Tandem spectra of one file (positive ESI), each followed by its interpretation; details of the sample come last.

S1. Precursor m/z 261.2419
85.1014 285 C6H13+
89.0597 999
107.0703 757 C4H11O3+
149.0234 37
Assignment: [M+H]+ of C15H32O3; probably 2-(2-undecoxyethoxy)ethanol, CCCCCCCCCCCOCCOCCO or a near isomer. Retention time: 10.7 min.
Chance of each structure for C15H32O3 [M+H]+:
  2-(2-undecoxyethoxy)ethanol, CCCCCCCCCCCOCCOCCO (72%)
  something else (28%)

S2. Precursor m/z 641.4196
105.0699 343 C8H9+
107.0855 502 C8H11+
119.0855 609 C9H11+
121.1011 558 C9H13+
133.1012 334 C10H13+
143.0856 381 C11H11+
145.1012 453 C11H13+
149.0962 418 C10H13O+
157.1013 579 C12H13+
159.1170 432 C12H15+
165.0911 566 C10H13O2+
171.1168 390 C13H15+
183.1169 403 C14H15+
203.1432 609 C14H19O+
215.1433 529 C15H19O+
221.1542 733 C14H21O2+
549.3573 999 C35H49O5+ (C7H8 lost)
641.4211 915 C42H57O5+ (precursor)
Assignment: Ion formula C42H57O5+; adduct and structure open. Retention time: 10.4 min.
Chance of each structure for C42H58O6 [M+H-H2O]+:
  Fucoxanthin, CC(=O)OC1CC(C)(C)C(=C=CC(C)=CC=CC(C)=CC=CC=C(C)C=CC=C(C)C(=O)CC23OC2(C)CC(O)CC3(C)C)C(C)(O)C1 (23%)
  something else (77%)

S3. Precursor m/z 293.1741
111.0441 94 C6H7O2+
125.0594 32
153.0547 135 C8H9O3+
163.0391 52 C9H7O3+
181.0495 359 C9H9O4+
191.1068 105 C12H15O2+
195.1015 58 C11H15O3+ (C6H10O lost)
209.1173 447 C12H17O3+ (C5H8O lost)
219.1018 80 C13H15O3+ (C4H10O lost)
237.1122 999 C13H17O4+ (C4H8 lost)
251.1281 36
293.1744 562 C17H25O4+ (precursor)
Assignment: C17H25O4+; most likely C17H24O4 as [M+H]+. No structure assigned. Retention time: 10.4 min.

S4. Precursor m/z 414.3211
85.1013 186 C6H13+
89.0598 615
93.0701 56 C7H9+
95.0488 30
107.0853 36
119.0855 35
121.0648 708 C8H9O+
133.0860 287
135.0803 34
149.0967 33
163.1114 35
165.0911 468 C10H13O2+
177.1125 52
209.1177 149 C12H17O3+
271.1539 999 C14H23O5+
291.2329 41
396.4192 40
397.2948 113 C23H41O5+ (NH3 lost)
Assignment: C23H44NO5+; most likely C23H40O5 as [M+NH4]+. No structure assigned. Retention time: 10.7 min.
Chance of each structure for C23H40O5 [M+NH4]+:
  CCCCCCC(C)(C)c1ccc(OCCOCCOCCOCCO)cc1 (30%)
  something else (70%)

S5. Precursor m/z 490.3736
86.0965 35
104.1070 999 C5H14NO+
132.1019 186 C6H14NO2+
426.1398 35
490.3738 923 C26H52NO7+ (precursor)
Assignment: [M+H]+ of C26H51NO7; probably LDGCC 16:0, CCCCCCCCCCCCCCCC(=O)OCC(O)COC(OCC[N+](C)(C)C)C(=O)[O-] or a near isomer. Retention time: 10.6 min.
Chance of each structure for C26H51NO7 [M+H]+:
  LDGCC 16:0, CCCCCCCCCCCCCCCC(=O)OCC(O)COC(OCC[N+](C)(C)C)C(=O)[O-] (84%)
  something else (16%)

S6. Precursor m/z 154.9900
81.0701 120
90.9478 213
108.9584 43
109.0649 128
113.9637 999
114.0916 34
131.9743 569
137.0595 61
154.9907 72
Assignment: Reads as iron adduct ion (FeC4H7N2O+). Retention time: 10.4 min.

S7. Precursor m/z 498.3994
85.1012 217 C6H13+
87.0441 44 C4H7O2+
89.0597 999 C4H9O2+
97.1012 31
102.0550 186
133.0860 587 C6H13O3+
171.0142 100 C3H7O8+
177.1121 210 C8H17O4+
243.2318 38
327.2006 163 C14H31O8+
447.3459 34
481.3735 149 C25H53O8+ (NH3 lost)
Assignment: Tentatively CCCCCCCCCCCOCCOCCOCCOCCOCCOCCOCCO or a related isomer (C25H52O8, [M+NH4]+). Retention time: 10.6 min.
Chance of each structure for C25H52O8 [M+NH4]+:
  CCCCCCCCCCCOCCOCCOCCOCCOCCOCCOCCO (54%)
  something else (46%)

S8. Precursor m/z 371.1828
81.0698 16 C6H9+
85.1012 40 C6H13+
86.1046 14
107.0852 14
109.1010 14
111.0417 44 C4H8NaO2+
121.0649 21 C8H9O+
122.0682 13
165.0922 14
203.0467 301
204.0505 225
227.1278 35 C12H19O4+
228.1318 36
259.0572 395 C12H12NaO5+
268.2640 17
329.1875 36
330.1906 237
371.1829 999 C20H28NaO5+ (precursor)
Assignment: Ion formula probably C20H28NaO5+. Retention time: 10.7 min.

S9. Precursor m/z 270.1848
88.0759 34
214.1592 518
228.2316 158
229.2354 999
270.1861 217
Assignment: Ion formula C18H24NO+; adduct and structure open. This scan alone may not settle the call. Retention time: 10.7 min.

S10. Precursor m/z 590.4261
85.1012 194 C6H13+
87.0442 134 C4H7O2+
89.0598 999
121.0648 282 C8H9O+
131.0703 35
133.0859 771
135.0807 61 C9H11O+
147.0806 130 C10H11O+
149.0960 102 C10H13O+
165.0914 177 C10H13O2+
177.1121 209
209.1179 63 C12H17O3+
221.1381 31
247.2063 251 C17H27O+
291.2319 490 C19H31O2+
335.2577 77
447.2574 81
573.4007 156 C31H57O9+ (NH3 lost)
Assignment: Tentatively CCCCCCCCCc1ccc(OCCOCCOCCOCCOCCOCCOCCOCCO)cc1 or a related isomer (C31H56O9, [M+NH4]+). Retention time: 10.7 min.
Chance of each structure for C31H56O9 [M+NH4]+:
  CCCCCCCCCc1ccc(OCCOCCOCCOCCOCCOCCOCCOCCO)cc1 (30%)
  CCCCCCC(C)(C)c1ccc(OCCOCCOCCOCCOCCOCCOCCOCCO)cc1 (20%)
  something else (50%)

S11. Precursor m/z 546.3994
85.1013 247 C6H13+
87.0441 122 C4H7O2+
89.0598 999
93.0700 70 C7H9+
121.0647 408 C8H9O+
133.0859 774
135.0805 51 C9H11O+
147.0806 125 C10H11O+
149.0965 86 C10H13O+
163.1116 51 C11H15O+
165.0912 260 C10H13O2+
177.1122 258
209.1176 140 C12H17O3+
247.2057 309 C17H27O+
291.2315 366 C19H31O2+
335.2573 81
403.2330 217 C20H35O8+
529.3739 238 C29H53O8+ (NH3 lost)
Assignment: Tentatively CCCCCCCCCc1ccc(OCCOCCOCCOCCOCCOCCOCCO)cc1 or a related isomer (C29H52O8, [M+NH4]+). Likely class: Benzene and substituted derivatives. Retention time: 10.7 min.
Chance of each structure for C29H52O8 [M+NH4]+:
  CCCCCCCCCc1ccc(OCCOCCOCCOCCOCCOCCOCCO)cc1 (22%)
  CCCCCCC(C)(C)c1ccc(OCCOCCOCCOCCOCCOCCOCCO)cc1 (18%)
  something else (60%)

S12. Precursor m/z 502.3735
85.1013 210 C6H13+
87.0441 75 C4H7O2+
89.0598 999
91.0543 60 C7H7+
93.0699 74 C7H9+
121.0647 542 C8H9O+
133.0860 709
135.0803 76 C9H11O+
147.0803 150 C10H11O+
149.0963 171 C10H13O+
165.0911 543 C10H13O2+
177.1121 153
209.1172 137 C12H17O3+
247.2054 140 C17H27O+
291.2313 412
315.1811 43 C16H27O6+
359.2063 541 C18H31O7+
485.3468 320 C27H49O7+ (NH3 lost)
Assignment: Tentatively CCCCCCCCCc1ccc(OCCOCCOCCOCCOCCOCCO)cc1 or a related isomer (C27H48O7, [M+NH4]+). Retention time: 10.7 min.
Chance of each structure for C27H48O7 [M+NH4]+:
  CCCCCCC(C)(C)c1ccc(OCCOCCOCCOCCOCCOCCO)cc1 (21%)
  CCCCCCCCCc1ccc(OCCOCCOCCOCCOCCOCCO)cc1 (14%)
  something else (65%)

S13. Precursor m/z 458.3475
85.1013 254 C6H13+
87.0441 53 C4H7O2+
89.0597 832
93.0698 73 C7H9+
121.0649 755 C8H9O+
133.0860 630
135.0805 55 C9H11O+
147.0806 107 C10H11O+
149.0962 85 C10H13O+
165.0911 452 C10H13O2+
177.1115 94
209.1173 215 C12H17O3+
247.2056 201 C17H27O+
271.1537 49 C14H23O5+
291.2315 260
315.1801 999 C16H27O6+
335.2565 57
441.3226 236 C25H45O6+ (NH3 lost)
Assignment: Tentatively CCCCCCCCCc1ccc(OCCOCCOCCOCCOCCO)cc1 or a related isomer (C25H44O6, [M+NH4]+). Retention time: 10.7 min.
Chance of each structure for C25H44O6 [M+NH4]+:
  CCCCCCC(C)(C)c1ccc(OCCOCCOCCOCCOCCO)cc1 (28%)
  CCCCCCCCCc1ccc(OCCOCCOCCOCCOCCO)cc1 (14%)
  something else (58%)

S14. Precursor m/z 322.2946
85.1013 188 C6H13+
89.0597 999
107.0703 66 C4H11O3+
133.0859 225
151.0965 755 C6H15O4+
305.2680 121 C17H37O4+ (NH3 lost)
Assignment: Tentatively 2-[2-(2-undecoxyethoxy)ethoxy]ethanol, CCCCCCCCCCCOCCOCCOCCO or a related isomer (C17H36O4, [M+NH4]+). Retention time: 10.6 min.
Chance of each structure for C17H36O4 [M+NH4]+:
  2-[2-(2-undecoxyethoxy)ethoxy]ethanol, CCCCCCCCCCCOCCOCCOCCO (69%)
  2-[2-[2-(9-methyldecoxy)ethoxy]ethoxy]ethanol, CC(C)CCCCCCCCOCCOCCOCCO (7%)
  something else (24%)

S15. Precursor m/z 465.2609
81.0701 72 C6H9+
83.0857 177 C6H11+
93.0699 41 C7H9+
95.0856 77 C7H11+
97.1012 154 C7H13+
98.9843 231 H4O4P+
107.0854 36
111.1169 45 C8H15+
121.1014 71 C9H13+
129.0547 36
135.1169 64 C10H15+
136.9999 37
155.0105 536 C3H8O5P+
237.2214 100 C16H29O+
311.2576 999 C19H35O3+
447.2488 151
447.3487 32
Assignment: Ion formula probably C22H42O8P+. Retention time: 10.5 min.

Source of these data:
Source given for the study: environmental samples
MS platform: Q Exactive
Study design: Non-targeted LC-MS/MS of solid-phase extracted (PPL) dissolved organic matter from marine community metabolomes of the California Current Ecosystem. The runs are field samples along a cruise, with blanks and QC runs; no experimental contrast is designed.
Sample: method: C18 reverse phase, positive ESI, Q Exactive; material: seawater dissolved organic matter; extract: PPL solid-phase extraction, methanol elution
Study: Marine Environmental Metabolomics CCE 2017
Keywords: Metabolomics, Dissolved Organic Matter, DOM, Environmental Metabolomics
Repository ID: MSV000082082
